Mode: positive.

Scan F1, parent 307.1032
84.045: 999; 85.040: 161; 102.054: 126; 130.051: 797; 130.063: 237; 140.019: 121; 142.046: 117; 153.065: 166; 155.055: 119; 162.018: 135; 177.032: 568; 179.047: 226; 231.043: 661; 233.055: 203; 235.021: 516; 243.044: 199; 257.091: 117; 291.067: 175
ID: Fragments with one fitting formula: 102.054 C4H8NO2+, 85.040 C3H5N2O+. Formula: undetermined. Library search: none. Observed at 3.1 min.

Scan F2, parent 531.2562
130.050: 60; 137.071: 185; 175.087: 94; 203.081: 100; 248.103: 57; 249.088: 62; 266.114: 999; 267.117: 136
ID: Formula candidates: C28H39N2O6S+ 0.09. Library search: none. Observed at 3.3 min.

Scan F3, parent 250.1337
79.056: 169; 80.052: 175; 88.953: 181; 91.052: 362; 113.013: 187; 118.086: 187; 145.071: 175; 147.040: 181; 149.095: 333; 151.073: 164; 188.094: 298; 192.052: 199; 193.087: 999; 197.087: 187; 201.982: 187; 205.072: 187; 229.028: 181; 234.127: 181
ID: Mass differences fit C2H7N to 205.072. Fragments with one fitting formula: 118.086 C5H12NO2+, 79.056 C6H7+. Formula: undetermined. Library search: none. Observed at 5.1 min.

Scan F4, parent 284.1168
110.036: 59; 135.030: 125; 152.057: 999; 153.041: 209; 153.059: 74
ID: Formula candidates: C13H18NO6+ 0.50. If right, neutral C13H17NO6, [M+H]+. If C13H18NO6+: main product ions: 153.041 C4H9O6+, 152.057 C4H10NO5+, 135.030 C4H7O5+. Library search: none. Observed at 4.6 min.

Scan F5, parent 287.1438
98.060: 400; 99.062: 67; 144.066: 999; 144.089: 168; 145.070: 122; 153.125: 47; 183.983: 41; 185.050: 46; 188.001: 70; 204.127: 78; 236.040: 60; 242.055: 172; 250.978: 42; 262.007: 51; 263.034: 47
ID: Ion C16H19N2O3+, likely [M+H]+ of C16H18N2O3; structure open. This scan alone may not settle the call. (p = 0.86). Observed at 4.2 min.
Peaks:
m/z 98.060 C5H8NO+
m/z 144.066 C6H10NO3+

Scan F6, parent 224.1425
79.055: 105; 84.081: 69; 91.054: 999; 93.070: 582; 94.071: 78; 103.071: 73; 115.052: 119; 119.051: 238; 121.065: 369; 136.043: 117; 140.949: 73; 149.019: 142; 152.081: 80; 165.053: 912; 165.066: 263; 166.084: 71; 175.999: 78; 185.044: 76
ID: Mass differences fit C3H9N to 165.066. Fragments with one fitting formula: 84.081 C5H10N+, 79.055 C6H7+. Formula: undetermined. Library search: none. Observed at 5.0 min.

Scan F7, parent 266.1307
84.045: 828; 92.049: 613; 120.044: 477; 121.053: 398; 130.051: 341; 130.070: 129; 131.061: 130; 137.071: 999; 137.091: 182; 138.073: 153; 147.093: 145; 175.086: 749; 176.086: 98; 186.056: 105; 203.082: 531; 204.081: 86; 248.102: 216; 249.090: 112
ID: Fragments with one fitting formula: 84.045 C4H6NO+. Formula: undetermined. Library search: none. Observed at 3.2 min.

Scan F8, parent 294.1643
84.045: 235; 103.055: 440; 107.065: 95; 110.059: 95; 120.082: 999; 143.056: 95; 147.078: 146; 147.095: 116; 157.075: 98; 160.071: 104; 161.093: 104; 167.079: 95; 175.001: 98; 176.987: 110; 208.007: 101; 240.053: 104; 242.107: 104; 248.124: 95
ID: Best ion formula, uncertain: C18H20N3O+. This scan alone may not settle the call. (p = 0.69). Observed at 5.0 min.
Peaks:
m/z 84.045 C4H6NO+
m/z 103.055 C8H7+
m/z 110.059 C6H8NO+
m/z 120.082 C8H10N+
m/z 157.075 C10H9N2+

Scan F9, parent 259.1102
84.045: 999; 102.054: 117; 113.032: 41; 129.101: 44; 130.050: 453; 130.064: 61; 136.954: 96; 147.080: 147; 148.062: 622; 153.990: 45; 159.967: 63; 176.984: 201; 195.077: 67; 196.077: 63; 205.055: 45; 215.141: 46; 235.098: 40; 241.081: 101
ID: Best ion formula, uncertain: C14H15N2O3+. (p = 0.57). Observed at 2.9 min.
Peaks:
m/z 84.045 C4H6NO+
m/z 102.054 C4H8NO2+
m/z 130.050 C5H8NO3+
m/z 130.064 C9H8N+
m/z 147.080 C10H11O+
m/z 195.077 C9H11N2O3+ loss of C5H4
m/z 196.077 C13H10NO+ loss of CH5NO2

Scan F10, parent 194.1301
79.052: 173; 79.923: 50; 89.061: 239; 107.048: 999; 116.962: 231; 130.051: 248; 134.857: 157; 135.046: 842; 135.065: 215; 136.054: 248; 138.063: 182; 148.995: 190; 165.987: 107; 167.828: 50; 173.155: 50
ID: Formula candidates: C8H21NO2P+ 0.10. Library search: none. Observed at 3.1 min.

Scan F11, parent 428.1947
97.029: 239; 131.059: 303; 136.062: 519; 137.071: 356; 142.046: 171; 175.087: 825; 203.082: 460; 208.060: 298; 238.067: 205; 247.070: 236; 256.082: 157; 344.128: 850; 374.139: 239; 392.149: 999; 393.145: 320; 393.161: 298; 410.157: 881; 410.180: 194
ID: Mass differences fit H2O to 410.180. Formula: undetermined. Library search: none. Observed at 4.5 min.

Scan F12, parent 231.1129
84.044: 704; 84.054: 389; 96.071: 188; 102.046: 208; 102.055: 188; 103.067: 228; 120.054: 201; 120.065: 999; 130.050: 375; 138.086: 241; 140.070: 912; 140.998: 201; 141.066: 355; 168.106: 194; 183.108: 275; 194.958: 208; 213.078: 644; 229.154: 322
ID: Mass differences fit CH4S to 183.108. Fragments with one fitting formula: 102.055 C4H8NO2+, 84.054 C3H6N3+. Formula: undetermined. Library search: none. Observed at 2.7 min.

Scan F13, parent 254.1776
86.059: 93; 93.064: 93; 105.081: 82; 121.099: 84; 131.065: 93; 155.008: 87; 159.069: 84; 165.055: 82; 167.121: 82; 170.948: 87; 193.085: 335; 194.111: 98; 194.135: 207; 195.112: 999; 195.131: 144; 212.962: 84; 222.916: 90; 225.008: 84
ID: Formula: undetermined. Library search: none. Observed at 5.1 min.

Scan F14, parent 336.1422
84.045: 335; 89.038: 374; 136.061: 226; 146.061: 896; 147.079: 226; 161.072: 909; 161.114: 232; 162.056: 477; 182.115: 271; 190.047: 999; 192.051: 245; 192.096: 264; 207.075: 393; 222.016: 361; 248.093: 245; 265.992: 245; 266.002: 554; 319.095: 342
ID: Fragments with one fitting formula: 84.045 C4H6NO+. Formula: undetermined. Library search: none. Observed at 2.8 min.

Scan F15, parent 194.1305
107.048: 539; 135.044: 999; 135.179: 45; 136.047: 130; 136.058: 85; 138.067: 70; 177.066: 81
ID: Best ion formula, uncertain: C10H16N3O+. Much of the strong signal is not assigned to this ion. Observed at 4.7 min.

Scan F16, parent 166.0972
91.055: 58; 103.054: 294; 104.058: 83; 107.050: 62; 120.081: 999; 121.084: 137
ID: Best ion formula, uncertain: C8H12N3O+. This scan alone may not settle the call. Observed at 5.0 min.

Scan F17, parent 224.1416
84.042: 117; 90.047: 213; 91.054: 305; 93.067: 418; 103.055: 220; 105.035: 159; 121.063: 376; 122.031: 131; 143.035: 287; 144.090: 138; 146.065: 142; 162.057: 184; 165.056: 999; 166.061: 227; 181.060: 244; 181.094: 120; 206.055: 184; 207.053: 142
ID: Formula: undetermined. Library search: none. Observed at 2.8 min.

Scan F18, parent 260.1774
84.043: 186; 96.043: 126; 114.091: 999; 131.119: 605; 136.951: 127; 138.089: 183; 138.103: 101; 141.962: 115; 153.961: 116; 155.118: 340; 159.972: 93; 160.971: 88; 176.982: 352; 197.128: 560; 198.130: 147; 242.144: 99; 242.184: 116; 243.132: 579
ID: Formula: undetermined. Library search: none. Observed at 3.1 min.

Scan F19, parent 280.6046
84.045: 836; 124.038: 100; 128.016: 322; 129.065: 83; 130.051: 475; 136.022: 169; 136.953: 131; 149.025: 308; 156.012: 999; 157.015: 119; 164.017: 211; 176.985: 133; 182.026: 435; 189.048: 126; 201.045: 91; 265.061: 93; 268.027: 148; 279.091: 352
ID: Formula: undetermined. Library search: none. Observed at 4.8 min.

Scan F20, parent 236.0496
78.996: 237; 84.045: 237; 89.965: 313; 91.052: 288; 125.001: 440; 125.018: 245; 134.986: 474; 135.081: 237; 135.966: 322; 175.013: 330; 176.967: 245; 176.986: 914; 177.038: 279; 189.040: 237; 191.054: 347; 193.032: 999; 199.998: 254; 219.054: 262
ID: Formula: undetermined. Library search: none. Observed at 2.9 min.

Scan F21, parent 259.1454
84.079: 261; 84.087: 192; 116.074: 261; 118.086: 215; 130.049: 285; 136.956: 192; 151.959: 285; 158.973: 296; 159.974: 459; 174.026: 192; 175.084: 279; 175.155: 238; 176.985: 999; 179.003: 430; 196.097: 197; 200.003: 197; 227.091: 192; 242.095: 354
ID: Fragments with one fitting formula: 118.086 C5H12NO2+, 84.079 C5H10N+. Formula: undetermined. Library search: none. Observed at 4.7 min.

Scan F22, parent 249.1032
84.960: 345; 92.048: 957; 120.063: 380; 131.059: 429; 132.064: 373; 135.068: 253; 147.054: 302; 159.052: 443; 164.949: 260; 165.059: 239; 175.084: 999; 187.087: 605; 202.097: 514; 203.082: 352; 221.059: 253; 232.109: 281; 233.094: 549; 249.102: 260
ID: Fragments with one fitting formula: 132.064 C5H10NO3+. Formula: undetermined. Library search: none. Observed at 3.3 min.

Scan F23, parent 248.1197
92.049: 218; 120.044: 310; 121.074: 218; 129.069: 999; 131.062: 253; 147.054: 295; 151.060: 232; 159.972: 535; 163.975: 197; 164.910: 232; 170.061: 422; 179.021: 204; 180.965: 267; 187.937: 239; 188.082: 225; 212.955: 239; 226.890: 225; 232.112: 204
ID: Formula: undetermined. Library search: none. Observed at 4.7 min.

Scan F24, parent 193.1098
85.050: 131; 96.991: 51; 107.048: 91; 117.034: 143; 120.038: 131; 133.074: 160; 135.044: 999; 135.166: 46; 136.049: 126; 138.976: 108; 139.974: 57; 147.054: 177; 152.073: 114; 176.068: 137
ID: Formula candidates: C9H13N4O+ 0.51. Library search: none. Observed at 2.7 min.

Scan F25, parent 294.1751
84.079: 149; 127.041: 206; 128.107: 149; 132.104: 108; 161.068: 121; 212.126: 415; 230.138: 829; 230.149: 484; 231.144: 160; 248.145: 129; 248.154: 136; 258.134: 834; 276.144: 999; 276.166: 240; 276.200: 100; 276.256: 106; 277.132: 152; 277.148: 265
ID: Fragments with one fitting formula: 84.079 C5H10N+. Formula: undetermined. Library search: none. Observed at 3.3 min.
